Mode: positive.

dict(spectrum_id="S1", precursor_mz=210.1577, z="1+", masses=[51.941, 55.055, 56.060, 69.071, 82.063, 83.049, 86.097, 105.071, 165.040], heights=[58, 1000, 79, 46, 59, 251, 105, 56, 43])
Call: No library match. Tentative formulas, best first: C11H20N3O+ (score 0.09, explains 57%). By mass alone: 86.097 C5H12N+, 55.055 C4H7+. RT = 1.0 min

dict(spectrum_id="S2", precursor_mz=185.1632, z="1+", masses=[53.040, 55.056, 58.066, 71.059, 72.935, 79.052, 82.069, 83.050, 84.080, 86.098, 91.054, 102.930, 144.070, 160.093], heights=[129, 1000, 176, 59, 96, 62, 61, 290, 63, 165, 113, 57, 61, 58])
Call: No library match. Tentative formulas, best first: C10H21N2O+ (score 0.26, explains 47%). By mass alone: 84.080 C5H10N+, 71.059 C3H7N2+. RT = 1.0 min

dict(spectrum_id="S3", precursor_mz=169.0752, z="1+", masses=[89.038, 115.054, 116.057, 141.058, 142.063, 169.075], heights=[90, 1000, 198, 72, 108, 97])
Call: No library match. Tentative formulas, best first: C11H9N2+ (score 0.88, explains 50%). Top candidate: [M+H]+ of C11H8N2. Assuming C11H9N2+: fragment formulas: 115.054 C9H7+, 89.038 C7H5+. RT = 1.0 min

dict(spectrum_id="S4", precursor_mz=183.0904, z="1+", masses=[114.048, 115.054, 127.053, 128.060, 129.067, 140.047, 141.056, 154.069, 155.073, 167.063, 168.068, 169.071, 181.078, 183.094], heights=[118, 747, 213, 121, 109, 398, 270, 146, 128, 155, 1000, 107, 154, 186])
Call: [M+H]+ of C12H10N2, probably Harman, Cc1nccc2c1[nH]c1ccccc12. Class: Harmala alkaloids. This scan alone may not settle the call. RT = 1.0 min.
Annotated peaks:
183.094: C12H11N2+ (precursor)
127.053: C10H7+
115.054: C9H7+
Chance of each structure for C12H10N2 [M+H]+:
Harman, Cc1nccc2c1[nH]c1ccccc12 74%
none of these 26%

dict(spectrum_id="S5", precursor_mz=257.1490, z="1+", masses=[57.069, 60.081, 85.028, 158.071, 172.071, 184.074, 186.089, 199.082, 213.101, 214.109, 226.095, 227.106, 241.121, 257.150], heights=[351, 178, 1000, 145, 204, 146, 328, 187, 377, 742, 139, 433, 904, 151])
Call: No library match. No formula scored well. By mass alone: 60.081 C3H10N+, 57.069 C4H9+. RT = 1.1 min

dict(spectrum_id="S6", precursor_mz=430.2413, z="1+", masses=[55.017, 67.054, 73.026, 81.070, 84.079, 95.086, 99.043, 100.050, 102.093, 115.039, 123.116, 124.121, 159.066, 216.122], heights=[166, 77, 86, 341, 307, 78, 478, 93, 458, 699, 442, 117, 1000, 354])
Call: [M+H]+ of C21H35NO8, probably COC(=O)CCC(=O)OCCN1C(C)(C)CC(OC(=O)CCC(=O)OC)CC1(C)C. RT = 1.5 min.
Annotated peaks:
216.122: C10H18NO4+
159.066: C7H11O4+
123.116: C9H15+
115.039: C5H7O3+
102.093: C5H12NO+
99.043: C5H7O2+
95.086: C7H11+
81.070: C6H9+
67.054: C5H7+
55.017: C3H3O+
Chance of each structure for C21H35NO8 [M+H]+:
COC(=O)CCC(=O)OCCN1C(C)(C)CC(OC(=O)CCC(=O)OC)CC1(C)C 73%
none of these 27%

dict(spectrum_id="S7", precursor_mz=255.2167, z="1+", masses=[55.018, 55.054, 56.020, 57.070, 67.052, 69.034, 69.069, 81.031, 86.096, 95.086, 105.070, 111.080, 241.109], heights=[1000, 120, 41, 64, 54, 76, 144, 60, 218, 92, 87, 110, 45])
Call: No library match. Tentative formulas, best first: C13H27N4O+ (score 0.23, explains 74%). By mass alone: 95.086 C7H11+, 86.096 C5H12N+, 55.054 C4H7+, 55.018 C3H3O+. Possible markers: 86.096 (leucine or isoleucine immonium). RT = 1.5 min

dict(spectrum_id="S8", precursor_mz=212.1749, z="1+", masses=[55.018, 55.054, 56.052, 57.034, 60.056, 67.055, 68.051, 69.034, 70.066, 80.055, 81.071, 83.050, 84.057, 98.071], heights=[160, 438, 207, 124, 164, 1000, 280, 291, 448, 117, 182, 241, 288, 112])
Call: C11H22N3O+; most likely C11H21N3O as [M+H]+. No structure assigned. RT = 1.5 min.
Annotated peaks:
98.071: C4H8N3+
83.050: C5H7O+
81.071: C6H9+
70.066: C4H8N+
69.034: C4H5O+
68.051: C4H6N+
67.055: C5H7+
57.034: C3H5O+
55.054: C4H7+
55.018: C3H3O+
Chance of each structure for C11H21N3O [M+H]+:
6-epi-monanchorin, CCCCCC1OC2CCC1NC(=N)N2 26%
5-pentyl-9-oxa-2,4-diazabicyclo[4.2.1]non-2-en-3-amine, CCCCCC1N=C(N)NC2CCC1O2 9%
none of these 65%

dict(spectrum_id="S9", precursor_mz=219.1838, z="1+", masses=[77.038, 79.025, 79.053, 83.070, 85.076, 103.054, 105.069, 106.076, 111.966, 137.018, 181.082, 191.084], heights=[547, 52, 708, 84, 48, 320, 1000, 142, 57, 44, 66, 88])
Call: C14H23N2+; most likely C14H22N2 as [M+H]+. No structure assigned. RT = 1.8 min.
Annotated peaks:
105.069: C8H9+
103.054: C8H7+
85.076: C4H9N2+
79.053: C6H7+
77.038: C6H5+

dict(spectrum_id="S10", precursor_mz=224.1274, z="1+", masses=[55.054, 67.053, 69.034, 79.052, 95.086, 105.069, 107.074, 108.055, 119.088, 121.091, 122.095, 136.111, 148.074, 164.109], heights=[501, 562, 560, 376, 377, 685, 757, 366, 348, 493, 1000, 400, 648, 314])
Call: The ion is C12H18NO3+. RT = 2.2 min.
Annotated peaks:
148.074: C9H10NO+
136.111: C9H14N+
105.069: C8H9+
95.086: C7H11+
69.034: C4H5O+
67.053: C5H7+
55.054: C4H7+

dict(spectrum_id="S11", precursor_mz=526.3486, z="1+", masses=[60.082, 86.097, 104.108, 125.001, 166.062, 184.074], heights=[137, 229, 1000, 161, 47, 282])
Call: Tentatively the lipid LPC 17:0;O (C25H52NO8P, [M+H]+). RT = 2.4 min.
Annotated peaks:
184.074: C5H15NO4P+
166.062: C5H13NO3P+
125.001: C2H6O4P+
104.108: C5H14NO+
86.097: C5H12N+
60.082: C3H10N+

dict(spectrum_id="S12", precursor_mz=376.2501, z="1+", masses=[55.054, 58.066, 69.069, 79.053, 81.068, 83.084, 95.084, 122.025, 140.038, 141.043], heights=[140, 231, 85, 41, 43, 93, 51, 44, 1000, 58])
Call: [M+H]+ of C19H37NO4S; probably 2-[[(Z)-hexadec-9-enoyl]-methylamino]ethanesulfonic acid, CCCCCCC=CCCCCCCCC(=O)N(C)CCS(=O)(=O)O or a near isomer. RT = 2.4 min.
Annotated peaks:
140.038: C3H10NO3S+
122.025: C3H8NO2S+
95.084: C7H11+
83.084: C6H11+
79.053: C6H7+
69.069: C5H9+
58.066: C3H8N+
55.054: C4H7+
Chance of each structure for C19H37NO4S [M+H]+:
2-[[(Z)-hexadec-9-enoyl]-methylamino]ethanesulfonic acid, CCCCCCC=CCCCCCCCC(=O)N(C)CCS(=O)(=O)O 73%
none of these 27%

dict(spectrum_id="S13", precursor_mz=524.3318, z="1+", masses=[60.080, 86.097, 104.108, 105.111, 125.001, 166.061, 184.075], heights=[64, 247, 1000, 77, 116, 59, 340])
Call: C25H51NO8P+; most likely C25H50NO8P as [M+H]+. No structure assigned. Class: Glycerophospholipids. RT = 2.5 min.
Annotated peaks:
125.001: C2H6O4P+
104.108: C5H14NO+
86.097: C5H12N+
60.080: C3H10N+

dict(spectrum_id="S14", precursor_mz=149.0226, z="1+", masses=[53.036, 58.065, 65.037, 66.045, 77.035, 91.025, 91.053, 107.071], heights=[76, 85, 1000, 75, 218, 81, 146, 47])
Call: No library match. Tentative formulas, best first: C8H5O3+ (score 0.85, explains 33%). Top candidate: [M+H]+ of C8H4O3. RT = 2.6 min

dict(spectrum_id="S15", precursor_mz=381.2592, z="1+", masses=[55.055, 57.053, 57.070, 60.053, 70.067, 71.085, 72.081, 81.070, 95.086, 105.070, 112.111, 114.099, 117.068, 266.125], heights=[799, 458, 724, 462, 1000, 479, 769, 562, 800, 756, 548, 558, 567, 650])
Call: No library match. No formula scored well. By mass alone: 112.111 C7H14N+, 105.070 C8H9+, 95.086 C7H11+, 81.070 C6H9+, 72.081 C4H10N+, 71.085 C5H11+, 57.070 C4H9+, 55.055 C4H7+. RT = 3.1 min

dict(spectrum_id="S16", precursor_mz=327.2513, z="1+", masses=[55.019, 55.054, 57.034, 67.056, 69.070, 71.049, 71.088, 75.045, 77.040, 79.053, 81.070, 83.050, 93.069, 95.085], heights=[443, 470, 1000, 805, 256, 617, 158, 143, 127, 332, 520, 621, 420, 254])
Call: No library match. No formula scored well. By mass alone: 83.050 C5H7O+, 81.070 C6H9+, 75.045 C3H7O2+, 69.070 C5H9+, 57.034 C3H5O+, 55.054 C4H7+, 55.019 C3H3O+. RT = 3.1 min

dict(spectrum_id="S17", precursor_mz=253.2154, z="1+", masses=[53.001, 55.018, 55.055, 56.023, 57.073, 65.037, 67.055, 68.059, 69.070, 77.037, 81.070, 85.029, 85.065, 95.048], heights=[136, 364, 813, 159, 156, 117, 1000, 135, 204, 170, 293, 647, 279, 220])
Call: C16H29O2+; most likely C16H28O2 as [M+H]+. No structure assigned. RT = 3.3 min.
Annotated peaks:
95.048: C6H7O+
85.065: C5H9O+
85.029: C4H5O2+
81.070: C6H9+
77.037: C6H5+
69.070: C5H9+
67.055: C5H7+
55.055: C4H7+
55.018: C3H3O+
53.001: C3HO+

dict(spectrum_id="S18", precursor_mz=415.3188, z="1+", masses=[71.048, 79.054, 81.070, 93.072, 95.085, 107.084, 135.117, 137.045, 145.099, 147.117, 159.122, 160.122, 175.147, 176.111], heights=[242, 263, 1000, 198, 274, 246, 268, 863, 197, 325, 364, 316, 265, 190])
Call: Best ion formula, uncertain: C27H43O3+. Class: Steroids and steroid derivatives. RT = 3.6 min.
Annotated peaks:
175.147: C13H19+
147.117: C11H15+
135.117: C10H15+
107.084: C8H11+
95.085: C7H11+
81.070: C6H9+
79.054: C6H7+
71.048: C4H7O+

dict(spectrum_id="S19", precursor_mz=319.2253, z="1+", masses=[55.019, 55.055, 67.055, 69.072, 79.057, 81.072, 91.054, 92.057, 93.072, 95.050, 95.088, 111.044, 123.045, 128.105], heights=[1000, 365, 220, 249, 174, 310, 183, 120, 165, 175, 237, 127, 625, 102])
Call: Best ion formula, uncertain: C20H31O3+. RT = 3.8 min.
Annotated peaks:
123.045: C7H7O2+
111.044: C6H7O2+
95.050: C6H7O+
91.054: C7H7+
67.055: C5H7+
55.055: C4H7+
55.019: C3H3O+

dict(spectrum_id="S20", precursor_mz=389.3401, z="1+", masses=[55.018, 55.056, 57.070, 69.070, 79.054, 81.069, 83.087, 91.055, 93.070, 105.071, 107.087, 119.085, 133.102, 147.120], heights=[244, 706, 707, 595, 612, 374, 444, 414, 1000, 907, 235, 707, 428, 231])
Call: Best ion formula, uncertain: C26H45O2+. RT = 4.0 min.
Annotated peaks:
133.102: C10H13+
119.085: C9H11+
107.087: C8H11+
93.070: C7H9+
91.055: C7H7+
83.087: C6H11+
81.069: C6H9+
79.054: C6H7+
69.070: C5H9+
57.070: C4H9+
55.056: C4H7+
55.018: C3H3O+

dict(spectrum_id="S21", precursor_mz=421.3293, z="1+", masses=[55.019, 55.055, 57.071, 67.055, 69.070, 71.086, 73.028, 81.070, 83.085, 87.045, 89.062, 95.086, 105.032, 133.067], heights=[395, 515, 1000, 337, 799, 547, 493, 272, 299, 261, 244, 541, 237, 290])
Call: Best ion formula, uncertain: C26H45O4+. RT = 4.1 min.
Annotated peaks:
95.086: C7H11+
87.045: C4H7O2+
83.085: C6H11+
81.070: C6H9+
73.028: C3H5O2+
71.086: C5H11+
69.070: C5H9+
67.055: C5H7+
57.071: C4H9+
55.055: C4H7+
55.019: C3H3O+

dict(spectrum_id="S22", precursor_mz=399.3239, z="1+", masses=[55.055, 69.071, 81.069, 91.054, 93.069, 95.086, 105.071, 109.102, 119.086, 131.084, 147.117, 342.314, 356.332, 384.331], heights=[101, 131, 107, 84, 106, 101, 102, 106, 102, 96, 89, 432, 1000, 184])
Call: Best ion formula, uncertain: C27H43O2+. This scan alone may not settle the call. Some main peaks are unassigned, so the spectrum may be mixed. RT = 4.1 min

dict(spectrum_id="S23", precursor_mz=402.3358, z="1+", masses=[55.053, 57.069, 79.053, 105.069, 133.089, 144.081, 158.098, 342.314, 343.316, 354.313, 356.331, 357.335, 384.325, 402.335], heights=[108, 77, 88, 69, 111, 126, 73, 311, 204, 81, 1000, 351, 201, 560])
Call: C26H44NO2+; most likely C26H43NO2 as [M+H]+. No structure assigned. RT = 4.1 min.
Annotated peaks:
402.335: C26H44NO2+ (precursor)
384.325: C26H42NO+
356.331: C25H42N+
354.313: C25H40N+
342.314: C24H40N+
144.081: C10H10N+
105.069: C8H9+
79.053: C6H7+
57.069: C4H9+
55.053: C4H7+

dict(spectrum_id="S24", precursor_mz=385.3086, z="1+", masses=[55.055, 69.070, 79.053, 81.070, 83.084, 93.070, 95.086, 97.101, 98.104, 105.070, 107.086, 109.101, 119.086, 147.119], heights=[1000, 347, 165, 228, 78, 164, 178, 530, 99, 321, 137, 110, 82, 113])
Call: C26H41O2+; most likely C26H40O2 as [M+H]+. No structure assigned. RT = 4.2 min.
Annotated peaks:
119.086: C9H11+
109.101: C8H13+
107.086: C8H11+
105.070: C8H9+
97.101: C7H13+
95.086: C7H11+
93.070: C7H9+
83.084: C6H11+
81.070: C6H9+
79.053: C6H7+
69.070: C5H9+
55.055: C4H7+

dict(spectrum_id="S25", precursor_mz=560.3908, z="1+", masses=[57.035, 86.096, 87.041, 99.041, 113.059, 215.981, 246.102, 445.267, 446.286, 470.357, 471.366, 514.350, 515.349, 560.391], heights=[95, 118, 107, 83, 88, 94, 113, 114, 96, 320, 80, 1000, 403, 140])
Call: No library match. No formula scored well. Neutral losses: C2H6O to 514.350. By mass alone: 86.096 C5H12N+, 57.035 C3H5O+. RT = 4.3 min

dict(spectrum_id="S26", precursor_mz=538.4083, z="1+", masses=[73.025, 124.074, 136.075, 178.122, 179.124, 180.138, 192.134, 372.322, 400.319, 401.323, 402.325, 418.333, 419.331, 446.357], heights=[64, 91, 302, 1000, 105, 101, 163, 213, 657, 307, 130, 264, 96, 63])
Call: Best ion formula, uncertain: C31H56NO6+. RT = 4.3 min.
Annotated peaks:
419.331: C30H43O+
418.333: C26H44NO3+
180.138: C11H18NO+
178.122: C11H16NO+
136.075: C8H10NO+

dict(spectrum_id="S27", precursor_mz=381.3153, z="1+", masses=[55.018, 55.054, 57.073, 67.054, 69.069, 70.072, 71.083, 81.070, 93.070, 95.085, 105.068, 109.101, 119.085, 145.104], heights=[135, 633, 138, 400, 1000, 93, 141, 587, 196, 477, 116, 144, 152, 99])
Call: Best ion formula, uncertain: C27H41O+. This ion alone may not settle the call. RT = 4.4 min.
Annotated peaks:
119.085: C9H11+
109.101: C8H13+
95.085: C7H11+
93.070: C7H9+
81.070: C6H9+
69.069: C5H9+
67.054: C5H7+
55.054: C4H7+
55.018: C3H3O+

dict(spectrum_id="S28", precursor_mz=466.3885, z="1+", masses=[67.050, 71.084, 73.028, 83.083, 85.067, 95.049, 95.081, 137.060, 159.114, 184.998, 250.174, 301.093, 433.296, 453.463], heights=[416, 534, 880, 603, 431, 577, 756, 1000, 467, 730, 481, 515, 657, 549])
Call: Best ion formula, uncertain: C28H52NO4+. Some main peaks are unassigned, so the spectrum may be mixed. RT = 4.4 min

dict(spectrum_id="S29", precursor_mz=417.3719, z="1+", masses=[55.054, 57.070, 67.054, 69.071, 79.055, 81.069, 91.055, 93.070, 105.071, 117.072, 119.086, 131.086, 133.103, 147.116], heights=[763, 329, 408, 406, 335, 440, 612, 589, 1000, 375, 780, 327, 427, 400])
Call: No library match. Tentative formulas, best first: C28H49O2+ (score 0.74, explains 86%). Assuming C28H49O2+: peaks explained: 147.116 C11H15+, 131.086 C10H11+, 119.086 C9H11+, 105.071 C8H9+, 93.070 C7H9+, 91.055 C7H7+, 81.069 C6H9+, 79.055 C6H7+, 69.071 C5H9+, 67.054 C5H7+, 57.070 C4H9+, 55.054 C4H7+. RT = 4.5 min

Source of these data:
Study organism: Marine sponges, algae and tunicates
Study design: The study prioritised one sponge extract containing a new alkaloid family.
Material: marine sponge n-BuOH extract
Extract: n-BuOH partition of EtOH extract
Method: UPLC-QTOF MS/MS, Agilent 6545
Title: Marine Specimens Lab
MassIVE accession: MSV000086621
